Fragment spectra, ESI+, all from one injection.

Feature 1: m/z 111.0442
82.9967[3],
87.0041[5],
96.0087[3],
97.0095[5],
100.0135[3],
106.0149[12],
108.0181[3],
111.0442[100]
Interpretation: Tentative composition C6H7O2+. A better scan would help confirm this. Elutes at 0.7 min.

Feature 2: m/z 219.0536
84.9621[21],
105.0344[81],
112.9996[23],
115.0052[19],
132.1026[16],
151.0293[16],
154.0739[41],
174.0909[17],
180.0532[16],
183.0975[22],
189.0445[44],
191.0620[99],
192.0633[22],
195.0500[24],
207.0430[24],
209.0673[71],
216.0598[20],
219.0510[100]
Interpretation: No formula scored well. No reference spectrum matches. Elutes at 0.7 min.

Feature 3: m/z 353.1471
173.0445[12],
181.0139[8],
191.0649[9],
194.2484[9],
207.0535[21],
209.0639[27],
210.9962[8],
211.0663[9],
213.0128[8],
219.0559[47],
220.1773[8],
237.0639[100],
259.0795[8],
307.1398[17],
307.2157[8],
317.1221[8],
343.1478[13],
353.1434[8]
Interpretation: Tentative composition C20H21N2O4+. A better scan would help confirm this. Elutes at 0.7 min.

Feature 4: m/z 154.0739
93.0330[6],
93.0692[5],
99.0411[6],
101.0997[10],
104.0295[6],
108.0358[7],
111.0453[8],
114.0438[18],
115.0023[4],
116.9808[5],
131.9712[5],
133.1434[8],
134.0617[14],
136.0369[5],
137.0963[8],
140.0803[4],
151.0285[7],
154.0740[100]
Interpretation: Fragments with one fitting formula: 93.0692 C7H9+. No formula scored well. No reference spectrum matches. Elutes at 0.7 min.

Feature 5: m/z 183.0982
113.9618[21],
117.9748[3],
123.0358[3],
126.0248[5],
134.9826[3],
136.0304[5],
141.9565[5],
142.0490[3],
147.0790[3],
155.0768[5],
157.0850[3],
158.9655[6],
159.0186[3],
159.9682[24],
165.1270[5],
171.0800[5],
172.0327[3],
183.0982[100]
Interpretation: Reads as inorganic or metal-containing ion. A better scan would help confirm this. Elutes at 0.9 min.

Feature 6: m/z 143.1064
83.0497[3] "C5H7O+ (loss of C3H8O)",
83.0885[3],
85.0639[19] "C5H9O+ (loss of C3H6O)",
97.0999[16],
107.0857[20] "C8H11+ (loss of 2 H2O)",
125.0958[76] "C8H13O+ (loss of H2O)",
126.1013[4],
143.1063[100] "precursor"
Interpretation: Ion C8H15O2+, likely [M+H]+ of C8H14O2; structure open. Elutes at 0.9 min.

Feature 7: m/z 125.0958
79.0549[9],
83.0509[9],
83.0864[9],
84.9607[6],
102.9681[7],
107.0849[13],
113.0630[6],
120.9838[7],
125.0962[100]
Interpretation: The ion is C8H13O+. Elutes at 0.9 min.

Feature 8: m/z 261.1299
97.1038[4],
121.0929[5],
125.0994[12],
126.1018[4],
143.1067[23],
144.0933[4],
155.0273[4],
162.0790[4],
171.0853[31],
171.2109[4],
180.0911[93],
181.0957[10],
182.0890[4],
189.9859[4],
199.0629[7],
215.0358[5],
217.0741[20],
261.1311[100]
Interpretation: Tentative composition C10H22NaO6+. This ion alone may not settle the call. Elutes at 0.9 min.

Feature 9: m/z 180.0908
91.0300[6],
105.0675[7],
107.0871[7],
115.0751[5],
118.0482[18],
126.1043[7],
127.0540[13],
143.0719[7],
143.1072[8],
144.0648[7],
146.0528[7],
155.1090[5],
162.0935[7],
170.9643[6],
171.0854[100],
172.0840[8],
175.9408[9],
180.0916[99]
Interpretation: No formula scored well. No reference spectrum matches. Elutes at 1.0 min.

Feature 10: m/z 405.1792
149.0624[5],
181.0525[7],
183.0964[4],
199.0645[29],
217.0158[4],
217.0743[66] "C12H11NO3+•",
218.0725[9],
227.0618[9],
235.0838[10] "C12H13NO4+•",
236.0889[4],
245.0696[100] "C16H9N2O+",
246.0723[10],
263.0799[77] "C16H11N2O2+",
264.0788[7],
341.1634[12] "C23H21N2O+ (loss of CH2O2 + H2O)",
359.1737[14] "C23H23N2O2+ (loss of CH2O2)",
363.0135[4],
405.1764[11] "precursor"
Interpretation: Tentative composition C24H25N2O4+. A better scan would help confirm this. Elutes at 1.0 min.

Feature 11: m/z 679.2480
149.0600[6],
183.1079[4] "C4H15N4O4+",
258.9785[5],
337.1055[64],
338.1058[24],
338.2182[6],
358.9268[5],
363.2128[5],
365.1348[100],
366.1431[37],
385.3407[5],
395.9717[8],
400.9493[5],
475.9031[6],
510.9715[6],
513.0405[6],
560.5363[6],
568.0375[5]
Interpretation: Tentative composition C35H35N8O5S+. A better scan would help confirm this. Elutes at 1.0 min.
Possible structures for C35H34N8O5S [M+H]+ (probability): [C-]#[N+]C(=Cc1cc2c(s1)-c1ccc(N(C)CCOC(=O)NCc3ccc(COc4nc(N)nc5nc[nH]c45)cc3)cc1C2(C)C)C(=O)OC, p=0.19; COC(=O)C(C#N)=Cc1cc2c(s1)-c1ccc(N(C)CCOC(=O)NCc3ccc(COc4nc(N)nc5nc[nH]c45)cc3)cc1C2(C)C, p=0.10; other, p=0.71

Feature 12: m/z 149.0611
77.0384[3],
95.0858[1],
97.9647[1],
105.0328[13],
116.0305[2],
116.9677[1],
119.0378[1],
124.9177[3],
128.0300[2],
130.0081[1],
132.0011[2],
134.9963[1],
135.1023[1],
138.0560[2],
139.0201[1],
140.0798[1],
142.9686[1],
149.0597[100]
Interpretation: Fragments with one fitting formula: 77.0384 C6H5+. No formula scored well. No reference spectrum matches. Elutes at 1.0 min.

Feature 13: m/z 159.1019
97.0487[9],
97.0647[18] "C6H9O+ (loss of C2H6O2)",
115.9787[5],
117.9373[7],
119.0880[7],
125.0005[18],
125.0221[15],
128.9475[15],
129.9710[5],
135.9216[6],
141.0911[100] "C8H13O2+ (loss of H2O)",
142.0924[16],
146.9618[6],
147.9610[9],
148.0060[6],
148.0584[9],
159.1016[7] "precursor"
Interpretation: Ion C8H15O3+, likely [M+H]+ of C8H14O3; structure open. A better scan would help confirm this. Elutes at 1.1 min.

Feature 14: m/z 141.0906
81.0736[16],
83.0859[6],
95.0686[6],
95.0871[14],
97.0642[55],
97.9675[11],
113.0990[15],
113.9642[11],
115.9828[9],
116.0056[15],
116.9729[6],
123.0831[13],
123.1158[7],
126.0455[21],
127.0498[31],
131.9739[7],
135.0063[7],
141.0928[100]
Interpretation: Fragments with one fitting formula: 83.0859 C6H11+. No formula scored well. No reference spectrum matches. Elutes at 1.1 min.

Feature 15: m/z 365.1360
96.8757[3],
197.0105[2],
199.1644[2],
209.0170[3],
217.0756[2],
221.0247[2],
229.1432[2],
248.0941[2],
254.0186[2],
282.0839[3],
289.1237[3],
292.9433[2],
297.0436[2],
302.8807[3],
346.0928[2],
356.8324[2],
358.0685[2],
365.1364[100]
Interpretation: The ion is C20H22NaO5+. This ion alone may not settle the call. Elutes at 1.2 min.

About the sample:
Sample origin: Homo sapiens
Instrument: maXis
Run details: material: feces
Title: Danone fermentation study
Keywords: fecal, fermentation, fermented foods
MassIVE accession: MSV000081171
